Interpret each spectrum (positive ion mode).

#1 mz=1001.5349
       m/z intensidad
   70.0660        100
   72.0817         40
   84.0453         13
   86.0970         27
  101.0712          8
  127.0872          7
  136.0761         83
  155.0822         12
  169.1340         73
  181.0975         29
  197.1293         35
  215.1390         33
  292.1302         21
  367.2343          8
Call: [M+H]+ of C47H72N10O14; probably CC(C)CC(NC(=O)C(NC(=O)C1CCCN1C(=O)C(CCC(=O)O)NC(=O)C(CCC(N)=O)NC(=O)C(N)Cc1ccc(O)cc1)C(C)C)C(=O)NCC(=O)N1CCCC1C(=O)NC(C(=O)O)C(C)C or a near isomer. Likely class: Carboxylic acids and derivatives. Eluted at 5.4 min.
Ranked candidates for C47H72N10O14 [M+H]+: CC(C)CC(NC(=O)C(NC(=O)C1CCCN1C(=O)C(CCC(=O)O)NC(=O)C(CCC(N)=O)NC(=O)C(N)Cc1ccc(O)cc1)C(C)C)C(=O)NCC(=O)N1CCCC1C(=O)NC(C(=O)O)C(C)C: 0.72; none of these: 0.28
Assigned peaks: m/z 292.1302 C14H18N3O4+; m/z 215.1390 C10H19N2O3+; m/z 197.1293 C10H17N2O2+; m/z 181.0975 C9H13N2O2+; m/z 169.1340 C9H17N2O+; m/z 155.0822 C7H11N2O2+; m/z 136.0761 C8H10NO+; m/z 127.0872 C6H11N2O+; m/z 101.0712 C4H9N2O+; m/z 86.0970 C5H12N+; m/z 84.0453 C4H6NO+; m/z 72.0817 C4H10N+; m/z 70.0660 C4H8N+

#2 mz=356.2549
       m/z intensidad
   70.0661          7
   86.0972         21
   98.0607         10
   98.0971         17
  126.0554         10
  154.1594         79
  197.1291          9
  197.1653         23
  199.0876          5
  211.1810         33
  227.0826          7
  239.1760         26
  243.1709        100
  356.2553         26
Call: Ion C18H34N3O4+, likely [M+H]+ of C18H33N3O4; structure open. Eluted at 5.5 min.
Assigned peaks: m/z 356.2553 precursor; m/z 243.1709 C12H23N2O3+; m/z 239.1760 C13H23N2O2+; m/z 211.1810 C12H23N2O+; m/z 197.1653 C11H21N2O+; m/z 197.1291 C10H17N2O2+; m/z 154.1594 C10H20N+; m/z 126.0554 C6H8NO2+; m/z 98.0971 C6H12N+; m/z 98.0607 C5H8NO+; m/z 86.0972 C5H12N+; m/z 70.0661 C4H8N+

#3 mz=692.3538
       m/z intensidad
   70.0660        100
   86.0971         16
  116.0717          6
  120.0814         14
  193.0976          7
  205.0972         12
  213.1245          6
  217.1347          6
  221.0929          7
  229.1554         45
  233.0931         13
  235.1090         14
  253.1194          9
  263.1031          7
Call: Tentative composition C33H50N5O11+. This scan alone may not settle the call. Eluted at 5.5 min.
Assigned peaks: m/z 263.1031 C13H15N2O4+; m/z 253.1194 C12H17N2O4+; m/z 235.1090 C12H15N2O3+; m/z 233.0931 C12H13N2O3+; m/z 229.1554 C11H21N2O3+; m/z 221.0929 C11H13N2O3+; m/z 217.1347 C13H17N2O+; m/z 213.1245 C10H17N2O3+; m/z 205.0972 C11H13N2O2+; m/z 193.0976 C10H13N2O2+; m/z 120.0814 C8H10N+; m/z 116.0717 C5H10NO2+; m/z 86.0971 C5H12N+; m/z 70.0660 C4H8N+

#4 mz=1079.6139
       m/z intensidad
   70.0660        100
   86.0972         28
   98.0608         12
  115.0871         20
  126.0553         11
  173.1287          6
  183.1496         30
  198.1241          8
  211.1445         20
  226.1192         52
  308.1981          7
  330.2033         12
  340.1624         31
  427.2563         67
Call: Tentative composition C49H83N12O15+. Eluted at 5.5 min.
Assigned peaks: m/z 330.2033 C15H28N3O5+; m/z 308.1981 C16H26N3O3+; m/z 226.1192 C10H16N3O3+; m/z 211.1445 C11H19N2O2+; m/z 198.1241 C9H16N3O2+; m/z 183.1496 C10H19N2O+; m/z 173.1287 C8H17N2O2+; m/z 126.0553 C6H8NO2+; m/z 115.0871 C5H11N2O+; m/z 98.0608 C5H8NO+; m/z 86.0972 C5H12N+; m/z 70.0660 C4H8N+

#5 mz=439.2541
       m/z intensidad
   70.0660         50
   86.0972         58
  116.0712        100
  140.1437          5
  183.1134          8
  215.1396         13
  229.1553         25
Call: Ion C21H35N4O6+, likely [M+H]+ of C21H34N4O6; structure open. Eluted at 5.5 min.
Ranked candidates for C21H34N4O6 [M+H]+: CC(C)CC(NC(=O)C(NC(=O)C1CCC(=O)N1)C(C)C)C(=O)N1CCCC1C(=O)O (in silico): 0.06; CCC(C)C(NC(=O)C(NC(=O)C1CCC(=O)N1)C(C)C)C(=O)N1CCCC1C(=O)O (in silico): 0.05; none of these: 0.89
Assigned peaks: m/z 229.1553 C11H21N2O3+; m/z 215.1396 C10H19N2O3+; m/z 183.1134 C9H15N2O2+; m/z 140.1437 C9H18N+; m/z 116.0712 C5H10NO2+; m/z 86.0972 C5H12N+; m/z 70.0660 C4H8N+

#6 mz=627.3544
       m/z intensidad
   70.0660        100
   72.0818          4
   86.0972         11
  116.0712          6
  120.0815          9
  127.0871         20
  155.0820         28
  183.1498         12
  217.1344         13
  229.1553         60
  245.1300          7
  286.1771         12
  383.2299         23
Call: [M+H]+ of C32H46N6O7; probably Isoleucine, L-prolyl-phenylalanyl-prolylglycyl-prolyl-, CCC(C)C(NC(=O)C1CCCN1C(=O)CNC(=O)C1CCCN1C(=O)C(Cc1ccccc1)NC(=O)C1CCCN1)C(=O)O or a near isomer. Eluted at 5.7 min.
Ranked candidates for C32H46N6O7 [M+H]+: Isoleucine, L-prolyl-phenylalanyl-prolylglycyl-prolyl-, CCC(C)C(NC(=O)C1CCCN1C(=O)CNC(=O)C1CCCN1C(=O)C(Cc1ccccc1)NC(=O)C1CCCN1)C(=O)O: 0.74; none of these: 0.26
Assigned peaks: m/z 383.2299 C18H31N4O5+; m/z 286.1771 C13H24N3O4+; m/z 245.1300 C14H17N2O2+; m/z 229.1553 C11H21N2O3+; m/z 217.1344 C13H17N2O+; m/z 183.1498 C10H19N2O+; m/z 155.0820 C7H11N2O2+; m/z 127.0871 C6H11N2O+; m/z 120.0815 C8H10N+; m/z 116.0712 C5H10NO2+; m/z 86.0972 C5H12N+; m/z 72.0818 C4H10N+; m/z 70.0660 C4H8N+

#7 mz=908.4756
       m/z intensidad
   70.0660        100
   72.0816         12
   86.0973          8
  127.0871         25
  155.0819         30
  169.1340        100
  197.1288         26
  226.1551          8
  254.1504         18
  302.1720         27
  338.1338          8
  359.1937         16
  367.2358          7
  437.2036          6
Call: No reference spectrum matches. No formula scored well. Low-mass fragments fit 169.1340 C9H17N2O+, 155.0819 C7H11N2O2+, 127.0871 C6H11N2O+, 86.0973 C5H12N+, 72.0816 C4H10N+. Eluted at 5.7 min.

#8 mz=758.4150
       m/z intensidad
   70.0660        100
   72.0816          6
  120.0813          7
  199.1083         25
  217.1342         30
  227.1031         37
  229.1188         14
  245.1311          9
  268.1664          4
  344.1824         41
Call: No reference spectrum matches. No formula scored well. Low-mass fragments fit 120.0813 C8H10N+, 72.0816 C4H10N+, 70.0660 C4H8N+. Eluted at 5.5 min.

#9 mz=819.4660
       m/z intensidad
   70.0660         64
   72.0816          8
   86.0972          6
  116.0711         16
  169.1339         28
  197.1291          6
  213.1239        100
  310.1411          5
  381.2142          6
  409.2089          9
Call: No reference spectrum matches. No formula scored well. Low-mass fragments fit 169.1339 C9H17N2O+, 116.0711 C5H10NO2+, 86.0972 C5H12N+, 72.0816 C4H10N+. Eluted at 5.7 min.

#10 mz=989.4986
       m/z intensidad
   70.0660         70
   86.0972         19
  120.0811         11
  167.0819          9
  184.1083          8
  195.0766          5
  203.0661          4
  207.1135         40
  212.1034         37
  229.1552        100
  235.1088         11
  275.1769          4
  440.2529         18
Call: Tentative composition C45H69N10O15+. Eluted at 5.7 min.
Assigned peaks: m/z 275.1769 C16H23N2O2+; m/z 235.1088 C12H15N2O3+; m/z 229.1552 C11H21N2O3+; m/z 212.1034 C9H14N3O3+; m/z 207.1135 C11H15N2O2+; m/z 203.0661 C7H11N2O5+; m/z 195.0766 C9H11N2O3+; m/z 184.1083 C8H14N3O2+; m/z 167.0819 C8H11N2O2+; m/z 120.0811 C8H10N+; m/z 86.0972 C5H12N+; m/z 70.0660 C4H8N+

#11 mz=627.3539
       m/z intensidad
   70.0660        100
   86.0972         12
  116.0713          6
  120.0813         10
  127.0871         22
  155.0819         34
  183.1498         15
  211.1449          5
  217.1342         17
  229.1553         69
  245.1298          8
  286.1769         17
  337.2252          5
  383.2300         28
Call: [M+H]+ of C32H46N6O7; probably Isoleucine, L-prolyl-phenylalanyl-prolylglycyl-prolyl-, CCC(C)C(NC(=O)C1CCCN1C(=O)CNC(=O)C1CCCN1C(=O)C(Cc1ccccc1)NC(=O)C1CCCN1)C(=O)O or a near isomer. Eluted at 5.6 min.
Ranked candidates for C32H46N6O7 [M+H]+: Isoleucine, L-prolyl-phenylalanyl-prolylglycyl-prolyl-, CCC(C)C(NC(=O)C1CCCN1C(=O)CNC(=O)C1CCCN1C(=O)C(Cc1ccccc1)NC(=O)C1CCCN1)C(=O)O: 0.74; none of these: 0.26
Assigned peaks: m/z 383.2300 C18H31N4O5+; m/z 337.2252 C17H29N4O3+; m/z 286.1769 C13H24N3O4+; m/z 245.1298 C14H17N2O2+; m/z 229.1553 C11H21N2O3+; m/z 217.1342 C13H17N2O+; m/z 211.1449 C11H19N2O2+; m/z 183.1498 C10H19N2O+; m/z 155.0819 C7H11N2O2+; m/z 127.0871 C6H11N2O+; m/z 120.0813 C8H10N+; m/z 116.0713 C5H10NO2+; m/z 86.0972 C5H12N+; m/z 70.0660 C4H8N+

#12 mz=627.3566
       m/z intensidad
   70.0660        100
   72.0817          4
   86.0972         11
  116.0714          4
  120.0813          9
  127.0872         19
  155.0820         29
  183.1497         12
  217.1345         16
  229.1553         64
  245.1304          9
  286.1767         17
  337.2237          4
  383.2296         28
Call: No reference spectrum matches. No formula scored well. Low-mass fragments fit 155.0820 C7H11N2O2+, 127.0872 C6H11N2O+, 120.0813 C8H10N+, 86.0972 C5H12N+. Eluted at 5.7 min.

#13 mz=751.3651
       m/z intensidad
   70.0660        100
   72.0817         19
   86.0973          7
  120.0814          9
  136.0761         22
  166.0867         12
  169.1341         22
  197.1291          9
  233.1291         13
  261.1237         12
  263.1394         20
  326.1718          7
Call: [M+H]+ of C38H50N6O10; a weak lead is CC(C)C(NC(=O)C1CCCN1C(=O)C(N)Cc1ccc(O)cc1)C(=O)NC(CCC(=O)O)C(=O)N1CCCC1C(=O)NC(Cc1ccccc1)C(=O)O or something close to it. Eluted at 5.5 min.
Ranked candidates for C38H50N6O10 [M+H]+: CC(C)C(NC(=O)C1CCCN1C(=O)C(N)Cc1ccc(O)cc1)C(=O)NC(CCC(=O)O)C(=O)N1CCCC1C(=O)NC(Cc1ccccc1)C(=O)O: 0.63; none of these: 0.37
Assigned peaks: m/z 326.1718 C15H24N3O5+; m/z 263.1394 C14H19N2O3+; m/z 261.1237 C14H17N2O3+; m/z 233.1291 C13H17N2O2+; m/z 197.1291 C10H17N2O2+; m/z 169.1341 C9H17N2O+; m/z 166.0867 C9H12NO2+; m/z 136.0761 C8H10NO+; m/z 120.0814 C8H10N+; m/z 86.0973 C5H12N+; m/z 72.0817 C4H10N+; m/z 70.0660 C4H8N+

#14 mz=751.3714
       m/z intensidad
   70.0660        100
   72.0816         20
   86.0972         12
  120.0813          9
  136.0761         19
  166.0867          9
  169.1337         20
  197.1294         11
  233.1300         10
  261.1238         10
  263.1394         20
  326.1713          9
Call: [M+H]+ of C38H50N6O10; a weak lead is CC(C)C(NC(=O)C1CCCN1C(=O)C(N)Cc1ccc(O)cc1)C(=O)NC(CCC(=O)O)C(=O)N1CCCC1C(=O)NC(Cc1ccccc1)C(=O)O or something close to it. Eluted at 5.5 min.
Ranked candidates for C38H50N6O10 [M+H]+: CC(C)C(NC(=O)C1CCCN1C(=O)C(N)Cc1ccc(O)cc1)C(=O)NC(CCC(=O)O)C(=O)N1CCCC1C(=O)NC(Cc1ccccc1)C(=O)O: 0.62; none of these: 0.38
Assigned peaks: m/z 326.1713 C15H24N3O5+; m/z 263.1394 C14H19N2O3+; m/z 261.1238 C14H17N2O3+; m/z 233.1300 C13H17N2O2+; m/z 197.1294 C10H17N2O2+; m/z 169.1337 C9H17N2O+; m/z 166.0867 C9H12NO2+; m/z 136.0761 C8H10NO+; m/z 120.0813 C8H10N+; m/z 86.0972 C5H12N+; m/z 72.0816 C4H10N+; m/z 70.0660 C4H8N+

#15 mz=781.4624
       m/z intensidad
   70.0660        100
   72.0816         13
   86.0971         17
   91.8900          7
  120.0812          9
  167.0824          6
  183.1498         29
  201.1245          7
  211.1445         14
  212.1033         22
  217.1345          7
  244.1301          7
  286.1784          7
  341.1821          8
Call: Tentative composition C40H61N8O8+. Another ion of the same compound would help confirm this. Eluted at 5.8 min.
Assigned peaks: m/z 341.1821 C15H25N4O5+; m/z 286.1784 C14H20N7+; m/z 244.1301 C10H18N3O4+; m/z 217.1345 C13H17N2O+; m/z 212.1033 C9H14N3O3+; m/z 211.1445 C11H19N2O2+; m/z 201.1245 C9H17N2O3+; m/z 183.1498 C10H19N2O+; m/z 167.0824 C8H11N2O2+; m/z 120.0812 C8H10N+; m/z 86.0971 C5H12N+; m/z 72.0816 C4H10N+; m/z 70.0660 C4H8N+

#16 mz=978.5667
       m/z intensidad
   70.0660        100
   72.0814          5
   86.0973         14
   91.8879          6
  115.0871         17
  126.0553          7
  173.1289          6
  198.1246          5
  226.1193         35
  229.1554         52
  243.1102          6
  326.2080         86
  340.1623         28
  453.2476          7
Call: Tentative composition C45H76N11O13+. Eluted at 5.8 min.
Assigned peaks: m/z 326.2080 C16H28N3O4+; m/z 229.1554 C11H21N2O3+; m/z 226.1193 C10H16N3O3+; m/z 198.1246 C9H16N3O2+; m/z 173.1289 C8H17N2O2+; m/z 126.0553 C6H8NO2+; m/z 115.0871 C5H11N2O+; m/z 86.0973 C5H12N+; m/z 72.0814 C4H10N+; m/z 70.0660 C4H8N+

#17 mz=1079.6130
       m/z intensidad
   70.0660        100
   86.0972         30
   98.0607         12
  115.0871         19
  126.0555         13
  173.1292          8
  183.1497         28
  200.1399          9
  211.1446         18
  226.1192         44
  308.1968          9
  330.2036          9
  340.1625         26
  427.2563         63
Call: Tentative composition C49H83N12O15+. Eluted at 5.4 min.
Assigned peaks: m/z 226.1192 C10H16N3O3+; m/z 211.1446 C11H19N2O2+; m/z 200.1399 C9H18N3O2+; m/z 183.1497 C10H19N2O+; m/z 173.1292 C8H17N2O2+; m/z 126.0555 C6H8NO2+; m/z 115.0871 C5H11N2O+; m/z 98.0607 C5H8NO+; m/z 86.0972 C5H12N+; m/z 70.0660 C4H8N+

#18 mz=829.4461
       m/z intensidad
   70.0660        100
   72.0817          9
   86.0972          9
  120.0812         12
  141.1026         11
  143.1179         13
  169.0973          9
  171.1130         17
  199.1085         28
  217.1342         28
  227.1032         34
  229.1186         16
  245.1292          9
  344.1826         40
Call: Tentative composition C40H61N8O11+. Eluted at 5.6 min.
Assigned peaks: m/z 344.1826 C15H26N3O6+; m/z 245.1292 C14H17N2O2+; m/z 229.1186 C10H17N2O4+; m/z 227.1032 C10H15N2O4+; m/z 217.1342 C13H17N2O+; m/z 199.1085 C9H15N2O3+; m/z 171.1130 C8H15N2O2+; m/z 169.0973 C8H13N2O2+; m/z 143.1179 C7H15N2O+; m/z 141.1026 C7H13N2O+; m/z 120.0812 C8H10N+; m/z 86.0972 C5H12N+; m/z 72.0817 C4H10N+; m/z 70.0660 C4H8N+

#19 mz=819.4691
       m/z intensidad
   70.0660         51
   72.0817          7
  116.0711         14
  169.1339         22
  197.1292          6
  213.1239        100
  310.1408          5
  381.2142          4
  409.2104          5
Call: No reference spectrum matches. No formula scored well. Low-mass fragments fit 169.1339 C9H17N2O+, 116.0711 C5H10NO2+. Eluted at 5.6 min.

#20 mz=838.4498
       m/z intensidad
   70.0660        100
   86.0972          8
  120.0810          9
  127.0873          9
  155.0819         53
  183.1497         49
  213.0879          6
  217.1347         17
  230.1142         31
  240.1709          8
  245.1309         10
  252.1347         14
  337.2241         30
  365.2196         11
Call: [M+H]+ of C41H59N9O10; a weak lead is CCC(C)C(NC(=O)C1CCCN1C(=O)CNC(=O)C1CCCN1C(=O)C(Cc1ccccc1)NC(=O)C1CCCN1)C(=O)N1CCCC1C(=O)NC(CC(N)=O)C(=O)O or something close to it. Likely class: Peptidomimetics. Eluted at 5.4 min.
Ranked candidates for C41H59N9O10 [M+H]+: CCC(C)C(NC(=O)C1CCCN1C(=O)CNC(=O)C1CCCN1C(=O)C(Cc1ccccc1)NC(=O)C1CCCN1)C(=O)N1CCCC1C(=O)NC(CC(N)=O)C(=O)O: 0.42; CC(C)CC(NC(=O)C1CCCN1C(=O)CNC(=O)C1CCCN1C(=O)C(Cc1ccccc1)NC(=O)C1CCCN1)C(=O)N1CCCC1C(=O)NC(CC(N)=O)C(=O)O (in silico): 0.03; none of these: 0.55
Assigned peaks: m/z 252.1347 C12H18N3O3+; m/z 240.1709 C12H22N3O2+; m/z 230.1142 C9H16N3O4+; m/z 217.1347 C13H17N2O+; m/z 213.0879 C9H13N2O4+; m/z 183.1497 C10H19N2O+; m/z 155.0819 C7H11N2O2+; m/z 127.0873 C6H11N2O+; m/z 120.0810 C8H10N+; m/z 86.0972 C5H12N+; m/z 70.0660 C4H8N+

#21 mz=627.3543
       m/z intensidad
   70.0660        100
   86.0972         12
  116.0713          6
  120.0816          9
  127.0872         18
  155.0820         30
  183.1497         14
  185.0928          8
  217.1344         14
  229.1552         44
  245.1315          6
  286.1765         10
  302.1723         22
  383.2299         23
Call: [M+H]+ of C32H46N6O7; probably Isoleucine, L-prolyl-phenylalanyl-prolylglycyl-prolyl-, CCC(C)C(NC(=O)C1CCCN1C(=O)CNC(=O)C1CCCN1C(=O)C(Cc1ccccc1)NC(=O)C1CCCN1)C(=O)O or a near isomer. Eluted at 5.5 min.
Ranked candidates for C32H46N6O7 [M+H]+: Isoleucine, L-prolyl-phenylalanyl-prolylglycyl-prolyl-, CCC(C)C(NC(=O)C1CCCN1C(=O)CNC(=O)C1CCCN1C(=O)C(Cc1ccccc1)NC(=O)C1CCCN1)C(=O)O: 0.73; none of these: 0.27
Assigned peaks: m/z 383.2299 C18H31N4O5+; m/z 302.1723 C13H24N3O5+; m/z 286.1765 C13H24N3O4+; m/z 229.1552 C11H21N2O3+; m/z 217.1344 C13H17N2O+; m/z 185.0928 C8H13N2O3+; m/z 183.1497 C10H19N2O+; m/z 155.0820 C7H11N2O2+; m/z 127.0872 C6H11N2O+; m/z 120.0816 C8H10N+; m/z 116.0713 C5H10NO2+; m/z 86.0972 C5H12N+; m/z 70.0660 C4H8N+

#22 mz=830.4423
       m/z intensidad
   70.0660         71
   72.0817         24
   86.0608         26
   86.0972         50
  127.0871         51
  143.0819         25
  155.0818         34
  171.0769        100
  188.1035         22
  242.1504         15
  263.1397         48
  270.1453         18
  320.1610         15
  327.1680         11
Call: Ion C39H60N9O11+, likely [M+H]+ of C39H59N9O11; structure open. Eluted at 5.7 min.
Assigned peaks: m/z 320.1610 C16H22N3O4+; m/z 270.1453 C12H20N3O4+; m/z 263.1397 C14H19N2O3+; m/z 242.1504 C11H20N3O3+; m/z 188.1035 C7H14N3O3+; m/z 171.0769 C7H11N2O3+; m/z 155.0818 C7H11N2O2+; m/z 143.0819 C6H11N2O2+; m/z 127.0871 C6H11N2O+; m/z 86.0972 C5H12N+; m/z 86.0608 C4H8NO+; m/z 72.0817 C4H10N+; m/z 70.0660 C4H8N+

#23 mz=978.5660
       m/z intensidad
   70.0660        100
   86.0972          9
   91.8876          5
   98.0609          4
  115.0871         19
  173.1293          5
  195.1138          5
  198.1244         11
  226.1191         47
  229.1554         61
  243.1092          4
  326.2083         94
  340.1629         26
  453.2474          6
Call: Tentative composition C45H76N11O13+. Eluted at 5.7 min.
Assigned peaks: m/z 326.2083 C16H28N3O4+; m/z 229.1554 C11H21N2O3+; m/z 226.1191 C10H16N3O3+; m/z 198.1244 C9H16N3O2+; m/z 195.1138 C10H15N2O2+; m/z 173.1293 C8H17N2O2+; m/z 115.0871 C5H11N2O+; m/z 98.0609 C5H8NO+; m/z 86.0972 C5H12N+; m/z 70.0660 C4H8N+

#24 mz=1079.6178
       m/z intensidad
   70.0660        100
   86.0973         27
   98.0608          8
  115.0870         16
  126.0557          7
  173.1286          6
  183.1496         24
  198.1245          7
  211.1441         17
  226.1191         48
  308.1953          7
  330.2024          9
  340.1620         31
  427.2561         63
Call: Tentative composition C49H83N12O15+. Eluted at 5.6 min.
Assigned peaks: m/z 308.1953 C12H22N9O+; m/z 226.1191 C10H16N3O3+; m/z 211.1441 C11H19N2O2+; m/z 198.1245 C9H16N3O2+; m/z 183.1496 C10H19N2O+; m/z 173.1286 C8H17N2O2+; m/z 126.0557 C6H8NO2+; m/z 115.0870 C5H11N2O+; m/z 98.0608 C5H8NO+; m/z 86.0973 C5H12N+; m/z 70.0660 C4H8N+

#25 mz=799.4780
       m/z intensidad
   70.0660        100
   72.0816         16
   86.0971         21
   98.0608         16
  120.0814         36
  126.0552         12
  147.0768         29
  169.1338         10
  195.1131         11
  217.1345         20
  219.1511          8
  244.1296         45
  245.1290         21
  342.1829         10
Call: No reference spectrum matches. No formula scored well. Low-mass fragments fit 169.1338 C9H17N2O+, 147.0768 C5H11N2O3+, 126.0552 C6H8NO2+, 120.0814 C8H10N+, 98.0608 C5H8NO+, 86.0971 C5H12N+, 72.0816 C4H10N+, 70.0660 C4H8N+. Eluted at 5.8 min.

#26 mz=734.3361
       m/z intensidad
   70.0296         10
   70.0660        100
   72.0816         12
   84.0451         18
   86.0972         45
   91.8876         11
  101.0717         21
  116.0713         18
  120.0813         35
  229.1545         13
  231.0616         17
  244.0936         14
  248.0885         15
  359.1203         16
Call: Ion C33H48N7O12+, likely [M+H]+ of C33H47N7O12; structure open. Eluted at 5.6 min.
Assigned peaks: m/z 248.0885 C8H14N3O6+; m/z 244.0936 C9H14N3O5+; m/z 231.0616 C8H11N2O6+; m/z 229.1545 C11H21N2O3+; m/z 120.0813 C8H10N+; m/z 116.0713 C5H10NO2+; m/z 101.0717 C4H9N2O+; m/z 86.0972 C5H12N+; m/z 84.0451 C4H6NO+; m/z 72.0816 C4H10N+; m/z 70.0660 C4H8N+; m/z 70.0296 C3H4NO+

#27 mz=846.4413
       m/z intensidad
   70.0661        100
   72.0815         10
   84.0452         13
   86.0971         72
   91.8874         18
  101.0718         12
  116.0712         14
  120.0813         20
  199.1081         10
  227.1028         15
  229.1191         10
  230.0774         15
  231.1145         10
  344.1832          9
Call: Tentative composition C39H60N9O12+. This scan alone may not settle the call. Eluted at 5.5 min.
Assigned peaks: m/z 231.1145 C13H15N2O2+; m/z 230.0774 C8H12N3O5+; m/z 229.1191 C10H17N2O4+; m/z 227.1028 C10H15N2O4+; m/z 199.1081 C9H15N2O3+; m/z 120.0813 C8H10N+; m/z 116.0712 C5H10NO2+; m/z 101.0718 C4H9N2O+; m/z 86.0971 C5H12N+; m/z 84.0452 C4H6NO+; m/z 72.0815 C4H10N+; m/z 70.0661 C4H8N+

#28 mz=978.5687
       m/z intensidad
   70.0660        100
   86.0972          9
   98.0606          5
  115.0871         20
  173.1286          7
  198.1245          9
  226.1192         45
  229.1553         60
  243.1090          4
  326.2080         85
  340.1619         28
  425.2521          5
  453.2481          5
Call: Tentative composition C45H76N11O13+. Eluted at 5.7 min.
Assigned peaks: m/z 326.2080 C16H28N3O4+; m/z 229.1553 C11H21N2O3+; m/z 226.1192 C10H16N3O3+; m/z 198.1245 C9H16N3O2+; m/z 173.1286 C8H17N2O2+; m/z 115.0871 C5H11N2O+; m/z 98.0606 C5H8NO+; m/z 86.0972 C5H12N+; m/z 70.0660 C4H8N+

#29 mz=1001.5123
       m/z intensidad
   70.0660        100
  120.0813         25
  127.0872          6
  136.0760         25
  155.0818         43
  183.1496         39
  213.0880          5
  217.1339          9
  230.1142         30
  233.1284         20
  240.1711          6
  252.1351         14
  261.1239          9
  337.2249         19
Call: [M+H]+ of C50H68N10O12; a weak lead is CCC(C)C(NC(=O)C1CCCN1C(=O)CNC(=O)C1CCCN1C(=O)C(Cc1ccccc1)NC(=O)C1CCCN1C(=O)C(N)Cc1ccc(O)cc1)C(=O)N1CCCC1C(=O)NC(CC(N)=O)C(=O)O or something close to it. Eluted at 5.7 min.
Ranked candidates for C50H68N10O12 [M+H]+: CCC(C)C(NC(=O)C1CCCN1C(=O)CNC(=O)C1CCCN1C(=O)C(Cc1ccccc1)NC(=O)C1CCCN1C(=O)C(N)Cc1ccc(O)cc1)C(=O)N1CCCC1C(=O)NC(CC(N)=O)C(=O)O: 0.41; none of these: 0.59
Assigned peaks: m/z 337.2249 C17H29N4O3+; m/z 261.1239 C14H17N2O3+; m/z 252.1351 C12H18N3O3+; m/z 240.1711 C12H22N3O2+; m/z 233.1284 C13H17N2O2+; m/z 230.1142 C9H16N3O4+; m/z 217.1339 C13H17N2O+; m/z 213.0880 C9H13N2O4+; m/z 183.1496 C10H19N2O+; m/z 155.0818 C7H11N2O2+; m/z 136.0760 C8H10NO+; m/z 127.0872 C6H11N2O+; m/z 120.0813 C8H10N+; m/z 70.0660 C4H8N+

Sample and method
Sample origin: Bacteroides vulgatus
Acquired on: Q Exactive
Extract: methanol-water 4:1
Strain: ATCC 8482
Treatment: chemical mixture added
Method: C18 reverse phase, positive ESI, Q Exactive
Time: 24 h
Dataset: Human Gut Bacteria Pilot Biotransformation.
Keywords: biotransformation, hamburger
